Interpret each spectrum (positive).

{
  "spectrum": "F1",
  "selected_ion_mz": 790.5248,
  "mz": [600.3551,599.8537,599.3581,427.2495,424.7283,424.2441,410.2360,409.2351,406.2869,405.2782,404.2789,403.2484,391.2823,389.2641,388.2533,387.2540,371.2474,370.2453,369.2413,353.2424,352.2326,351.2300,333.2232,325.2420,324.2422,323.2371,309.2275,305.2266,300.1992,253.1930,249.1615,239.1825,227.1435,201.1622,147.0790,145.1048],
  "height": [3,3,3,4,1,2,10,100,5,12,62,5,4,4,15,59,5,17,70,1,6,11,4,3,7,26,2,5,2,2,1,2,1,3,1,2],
  "ann": ["","","","","","","","C26H33O4+","","C28H37O2+","C24H38NO4+","C24H35O5+","C24H39O4+","","","","","","C24H33O3+","","C16H34NO7+","C24H31O2+","","","","C23H31O+","","C23H29+","","","","","","","",""]
}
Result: Best ion formula, uncertain: C48H72NO8+. This ion alone may not settle the call. RT = 307 s

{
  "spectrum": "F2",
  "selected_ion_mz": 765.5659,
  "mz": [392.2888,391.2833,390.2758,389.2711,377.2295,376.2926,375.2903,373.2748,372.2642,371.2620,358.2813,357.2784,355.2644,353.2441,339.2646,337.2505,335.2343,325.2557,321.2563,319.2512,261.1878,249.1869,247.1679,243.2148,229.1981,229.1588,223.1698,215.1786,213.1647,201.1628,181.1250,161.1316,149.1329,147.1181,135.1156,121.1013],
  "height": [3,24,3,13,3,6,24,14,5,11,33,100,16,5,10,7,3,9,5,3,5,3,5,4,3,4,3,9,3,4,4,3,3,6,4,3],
  "ann": ["","C24H39O4+","","","","","C24H39O3+","","","","","C24H37O2+","","","","C24H33O+","","","C24H33+","","","","C16H23O2+","","","C16H21O+","","C16H23+","","","","","","","",""]
}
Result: Best ion formula, uncertain: C48H77O7+. The call may need more than this one scan. RT = 311 s.
Possible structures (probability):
- CC(CCC(=O)OC1CCC2(C)C(C1)CC(O)C1C2CCC2(C)C(C(C)CCC(=O)O)CCC12)C1CCC2C3C(=O)CC4CC(O)CCC4(C)C3CCC12C as [M+H]+: 17%
- CC(CCC(=O)O)C1CCC2C3C(O)CC4CC(OC(=O)CCC(C)C5CCC6C7C(O)CC8CC(O)CCC8(C)C7CC(O)C56C)CCC4(C)C3CCC12C as [M+H-H2O]+: 6%
- CC(CCC(=O)OC1CCC2(C)C(CCC3C2CC(O)C2(C)C(C(C)CCC(=O)O)CCC32)C1)C1CCC2C3CCC4CC(O)CCC4(C)C3CC(=O)C12C as [M+H]+: 3%
- none of these: 74%

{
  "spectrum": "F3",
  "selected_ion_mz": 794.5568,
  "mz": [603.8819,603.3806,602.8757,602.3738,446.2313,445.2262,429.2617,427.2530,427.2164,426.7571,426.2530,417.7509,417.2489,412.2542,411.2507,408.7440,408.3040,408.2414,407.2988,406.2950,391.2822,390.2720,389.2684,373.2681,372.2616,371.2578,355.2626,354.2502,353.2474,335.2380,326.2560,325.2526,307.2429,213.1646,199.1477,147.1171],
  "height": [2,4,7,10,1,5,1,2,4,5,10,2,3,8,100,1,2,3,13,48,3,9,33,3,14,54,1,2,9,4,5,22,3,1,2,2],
  "ann": ["","","","","","","","","","","","","","","C26H35O4+","","","","","C24H40NO4+","","","C24H37O4+","","","C24H35O3+","","","C24H33O2+","","","C23H33O+","","","",""]
}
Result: Best ion formula, uncertain: C48H76NO8+. This ion alone may not settle the call. RT = 317 s

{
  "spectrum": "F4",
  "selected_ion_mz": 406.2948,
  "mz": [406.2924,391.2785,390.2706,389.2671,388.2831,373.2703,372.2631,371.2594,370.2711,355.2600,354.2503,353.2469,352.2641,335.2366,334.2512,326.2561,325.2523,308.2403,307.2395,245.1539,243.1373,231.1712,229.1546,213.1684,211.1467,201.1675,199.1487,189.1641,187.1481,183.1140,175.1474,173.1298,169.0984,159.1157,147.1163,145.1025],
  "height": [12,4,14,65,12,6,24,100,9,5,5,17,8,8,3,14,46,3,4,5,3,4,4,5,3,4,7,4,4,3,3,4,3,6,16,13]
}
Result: Ion C24H40NO4+, likely [M+NH4]+ of C24H36O4; structure open. RT = 319 s

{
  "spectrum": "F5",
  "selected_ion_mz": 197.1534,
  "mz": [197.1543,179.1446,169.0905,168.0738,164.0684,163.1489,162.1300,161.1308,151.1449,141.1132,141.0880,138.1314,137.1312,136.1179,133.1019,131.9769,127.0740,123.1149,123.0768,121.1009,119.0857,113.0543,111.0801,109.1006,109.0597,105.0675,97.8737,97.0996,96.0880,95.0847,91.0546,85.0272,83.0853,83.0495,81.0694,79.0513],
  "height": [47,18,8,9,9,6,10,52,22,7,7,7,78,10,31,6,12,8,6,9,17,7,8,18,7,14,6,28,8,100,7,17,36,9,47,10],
  "ann": ["precursor","","","","","","","","","","","","C10H17+ (loss of C2H4O2)","","","","","","","C9H13+ (loss of C3H8O2)","C9H11+ (loss of C3H10O2)","","C7H11O+ (loss of C5H10O)","C8H13+ (loss of C4H8O2)","","","","","","C7H11+","C7H7+","C4H5O2+","C6H11+","C5H7O+","C6H9+",""]
}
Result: Composition C12H21O2+; not identified further. A better scan would help confirm this. RT = 319 s

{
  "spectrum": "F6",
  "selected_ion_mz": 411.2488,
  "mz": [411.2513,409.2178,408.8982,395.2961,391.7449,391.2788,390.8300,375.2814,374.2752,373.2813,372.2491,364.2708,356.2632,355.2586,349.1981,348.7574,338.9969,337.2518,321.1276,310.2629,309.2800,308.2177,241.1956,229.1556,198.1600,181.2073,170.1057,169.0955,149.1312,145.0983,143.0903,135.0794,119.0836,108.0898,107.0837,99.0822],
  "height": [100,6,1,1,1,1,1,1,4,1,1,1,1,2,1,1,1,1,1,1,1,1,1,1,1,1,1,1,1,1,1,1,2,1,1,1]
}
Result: Best ion formula, uncertain: C24H36NaO4+. A better scan would help confirm this. RT = 320 s

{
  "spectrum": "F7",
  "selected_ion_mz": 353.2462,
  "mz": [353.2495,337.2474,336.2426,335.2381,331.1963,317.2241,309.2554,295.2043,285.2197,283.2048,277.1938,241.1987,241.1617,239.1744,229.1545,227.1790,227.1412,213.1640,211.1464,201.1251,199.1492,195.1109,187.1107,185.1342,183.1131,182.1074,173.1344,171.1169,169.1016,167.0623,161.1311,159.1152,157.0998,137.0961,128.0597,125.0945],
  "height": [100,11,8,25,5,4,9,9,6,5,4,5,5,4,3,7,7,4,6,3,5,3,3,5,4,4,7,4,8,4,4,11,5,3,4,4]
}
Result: Losses from the precursor: 2 H2O to 317.2241, CO2 to 309.2554. Small ions: 171.1169 C13H15+, 169.1016 C13H13+, 137.0961 C9H13O+. RT = 320 s

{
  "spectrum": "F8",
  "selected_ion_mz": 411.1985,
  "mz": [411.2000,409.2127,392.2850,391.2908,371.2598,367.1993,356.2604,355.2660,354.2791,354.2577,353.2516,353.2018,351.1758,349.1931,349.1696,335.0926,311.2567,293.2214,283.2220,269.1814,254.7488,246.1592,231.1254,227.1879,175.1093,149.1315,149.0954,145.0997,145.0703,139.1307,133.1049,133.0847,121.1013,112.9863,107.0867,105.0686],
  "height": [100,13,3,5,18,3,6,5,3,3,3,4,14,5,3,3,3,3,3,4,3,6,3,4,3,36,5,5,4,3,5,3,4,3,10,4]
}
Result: Best ion formula, uncertain: C19H32NaO8+. A better scan would help confirm this. RT = 321 s

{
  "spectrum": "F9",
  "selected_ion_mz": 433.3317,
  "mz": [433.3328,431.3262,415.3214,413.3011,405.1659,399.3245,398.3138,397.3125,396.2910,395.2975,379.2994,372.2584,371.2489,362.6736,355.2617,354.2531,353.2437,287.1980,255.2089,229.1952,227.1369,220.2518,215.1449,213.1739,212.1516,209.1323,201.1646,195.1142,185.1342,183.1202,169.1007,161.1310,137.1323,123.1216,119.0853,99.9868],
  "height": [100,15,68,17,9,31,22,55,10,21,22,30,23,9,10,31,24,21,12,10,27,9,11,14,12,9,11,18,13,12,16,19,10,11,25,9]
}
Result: Composition C27H45O4+; not identified further. RT = 322 s

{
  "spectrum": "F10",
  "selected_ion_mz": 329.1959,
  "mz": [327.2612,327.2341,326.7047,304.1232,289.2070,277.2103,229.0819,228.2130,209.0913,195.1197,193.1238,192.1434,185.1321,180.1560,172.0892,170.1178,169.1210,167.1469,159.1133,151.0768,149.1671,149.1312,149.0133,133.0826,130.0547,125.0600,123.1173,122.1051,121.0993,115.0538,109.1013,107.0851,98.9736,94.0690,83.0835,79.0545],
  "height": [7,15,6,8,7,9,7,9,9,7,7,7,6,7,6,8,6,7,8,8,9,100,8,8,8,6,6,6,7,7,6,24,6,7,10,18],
  "ann": ["","","","","","","","","","","","","C14H17+","","","","C10H17O2+","","","","","C11H17+","","","","C7H9O2+","C9H15+","","","C9H7+","C8H13+","C8H11+","","","","C6H7+"]
}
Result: Best ion formula, uncertain: C17H29O6+. RT = 322 s

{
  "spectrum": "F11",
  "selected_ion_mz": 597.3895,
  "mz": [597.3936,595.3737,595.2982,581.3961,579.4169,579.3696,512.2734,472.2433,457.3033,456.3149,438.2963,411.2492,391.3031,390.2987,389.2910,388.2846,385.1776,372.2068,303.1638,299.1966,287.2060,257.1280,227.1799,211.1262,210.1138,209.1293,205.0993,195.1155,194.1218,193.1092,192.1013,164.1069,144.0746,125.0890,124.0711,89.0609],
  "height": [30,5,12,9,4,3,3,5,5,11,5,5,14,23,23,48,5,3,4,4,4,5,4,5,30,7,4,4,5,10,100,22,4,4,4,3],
  "ann": ["precursor","","","","","","","","C27H41N2O4+","","","C21H35N2O6+","C21H43O6+","C24H40NO3+","C24H39NO3+•","C24H38NO3+","","","","","","C15H17N2O2+","","","C14H14N2+•","","","","","C11H15NO2+•","C11H14NO2+","C10H14NO+","","","",""]
}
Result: Best ion formula, uncertain: C35H53N2O6+. RT = 322 s.
Possible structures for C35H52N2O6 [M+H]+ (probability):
- 3'-N-Acetyl-4'-O-(10,12-octadecadienoyl)fusarochromanone, CCCCCC=CC=CCCCCCCCCC(=O)OCC(CC(=O)c1ccc2c(c1N)C(=O)CC(C)(C)O2)NC(C)=O: 14%
- none of these: 86%

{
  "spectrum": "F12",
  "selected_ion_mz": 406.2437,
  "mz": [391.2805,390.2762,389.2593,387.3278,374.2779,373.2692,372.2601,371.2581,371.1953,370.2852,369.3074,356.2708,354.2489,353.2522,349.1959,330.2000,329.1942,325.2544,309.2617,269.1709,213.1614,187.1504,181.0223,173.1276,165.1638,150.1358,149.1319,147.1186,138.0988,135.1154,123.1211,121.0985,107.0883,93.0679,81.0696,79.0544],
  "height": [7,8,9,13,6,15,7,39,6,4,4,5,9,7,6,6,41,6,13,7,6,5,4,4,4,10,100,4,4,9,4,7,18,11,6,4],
  "ann": ["","","","","","","","","","","","","","","","","C17H29O6+ (loss of C2H7NO2)","","","","","","","","","","C11H17+","","","","","","","","C6H9+","C6H7+"]
}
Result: Best ion formula, uncertain: C19H36NO8+. RT = 323 s

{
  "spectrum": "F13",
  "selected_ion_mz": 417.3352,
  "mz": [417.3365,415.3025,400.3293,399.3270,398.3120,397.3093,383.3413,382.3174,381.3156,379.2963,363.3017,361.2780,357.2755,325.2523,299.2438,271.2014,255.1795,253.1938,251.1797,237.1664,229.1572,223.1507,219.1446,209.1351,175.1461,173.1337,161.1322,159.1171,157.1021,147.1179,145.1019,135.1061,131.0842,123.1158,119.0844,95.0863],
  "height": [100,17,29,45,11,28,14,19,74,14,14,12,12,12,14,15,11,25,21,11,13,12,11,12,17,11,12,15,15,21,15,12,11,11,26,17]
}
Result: Composition C27H45O3+; not identified further. RT = 326 s

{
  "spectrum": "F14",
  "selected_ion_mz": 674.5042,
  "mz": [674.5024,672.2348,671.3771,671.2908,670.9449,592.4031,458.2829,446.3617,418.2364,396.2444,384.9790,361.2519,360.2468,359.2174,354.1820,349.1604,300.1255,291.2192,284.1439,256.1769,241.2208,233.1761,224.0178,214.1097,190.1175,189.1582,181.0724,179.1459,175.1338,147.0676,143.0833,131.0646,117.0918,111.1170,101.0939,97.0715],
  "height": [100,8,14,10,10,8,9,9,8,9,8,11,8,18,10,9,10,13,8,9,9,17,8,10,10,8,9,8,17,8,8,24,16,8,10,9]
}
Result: Best ion formula, uncertain: C33H72NO12+. A better scan would help confirm this. RT = 326 s

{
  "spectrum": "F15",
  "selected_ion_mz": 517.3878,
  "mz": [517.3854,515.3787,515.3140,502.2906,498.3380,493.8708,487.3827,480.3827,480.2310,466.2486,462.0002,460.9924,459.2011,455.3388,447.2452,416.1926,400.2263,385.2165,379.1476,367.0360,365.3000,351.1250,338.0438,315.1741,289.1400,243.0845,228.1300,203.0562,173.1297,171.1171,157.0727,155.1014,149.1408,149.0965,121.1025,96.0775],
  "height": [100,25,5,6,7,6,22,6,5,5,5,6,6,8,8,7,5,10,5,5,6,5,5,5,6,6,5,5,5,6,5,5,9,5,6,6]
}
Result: Best ion formula, uncertain: C32H53O5+. A better scan would help confirm this. RT = 327 s

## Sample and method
Species: Homo sapiens
Mass spectrometer: maXis impact HD
Method: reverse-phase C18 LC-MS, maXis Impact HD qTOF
Material: stool (fecal swab)
Extract: 90% ethanol-water
Dataset: American Gut Phase 1 - Metabolomics
Tags: human, stool, fecal, metabolome
MassIVE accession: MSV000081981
